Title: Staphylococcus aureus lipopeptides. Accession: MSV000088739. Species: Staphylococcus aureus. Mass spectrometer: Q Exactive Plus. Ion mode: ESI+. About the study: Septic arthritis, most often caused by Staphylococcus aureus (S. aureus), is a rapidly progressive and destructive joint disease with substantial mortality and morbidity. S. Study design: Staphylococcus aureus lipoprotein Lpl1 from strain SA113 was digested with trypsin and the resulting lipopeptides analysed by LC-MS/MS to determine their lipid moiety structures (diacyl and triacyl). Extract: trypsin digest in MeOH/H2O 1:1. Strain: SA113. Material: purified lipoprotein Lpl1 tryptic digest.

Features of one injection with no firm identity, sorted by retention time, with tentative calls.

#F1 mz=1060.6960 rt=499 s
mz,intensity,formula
87.0438,44,C4H7O2+
88.0472,5,
89.0595,100,C4H9O2+
90.0628,10,
131.0700,9,C6H11O3+
133.0856,45,C6H13O3+
134.0890,7,
177.1117,5,C8H17O4+
Interpretation: [M+NH4]+ of C52H98O20; best candidate, uncertain: CC(C)(C)CC(C)(C)c1ccc(OCCOCCOCCOCCOCCOCCOCCOCCOCCOCCOCCOCCOCCOCCOCCOCCOCCOCCOCCO)cc1. Confidence 0.51.
Candidates for C52H98O20 [M+NH4]+, with the chance of each: CC(C)(C)CC(C)(C)c1ccc(OCCOCCOCCOCCOCCOCCOCCOCCOCCOCCOCCOCCOCCOCCOCCOCCOCCOCCOCCO)cc1: 51%; CCCCCCCCc1ccc(OCCOCCOCCOCCOCCOCCOCCOCCOCCOCCOCCOCCOCCOCCOCCOCCOCCOCCOCCO)cc1: 11%; not listed: 38%

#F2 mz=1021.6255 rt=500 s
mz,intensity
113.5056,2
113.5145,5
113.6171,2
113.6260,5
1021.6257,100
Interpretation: Best ion formula, uncertain: C50H94NaO19+. Another ion of the same compound would help confirm this.

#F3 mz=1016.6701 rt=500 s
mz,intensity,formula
87.0438,44,C4H7O2+
88.0472,5,
89.0595,100,C4H9O2+
90.0628,10,
131.0700,8,C6H11O3+
133.0856,45,C6H13O3+
134.0889,8,
177.1118,6,C8H17O4+
Interpretation: Ion C50H98NO19+, likely [M+NH4]+ of C50H94O19; structure open. Confidence 0.87.
Candidates for C50H94O19 [M+NH4]+, with the chance of each: CC(C)(C)CC(C)(C)c1ccc(OCCOCCOCCOCCOCCOCCOCCOCCOCCOCCOCCOCCOCCOCCOCCOCCOCCOCCO)cc1: 48%; CCCCCCCCc1ccc(OCCOCCOCCOCCOCCOCCOCCOCCOCCOCCOCCOCCOCCOCCOCCOCCOCCOCCO)cc1: 21%; not listed: 31%
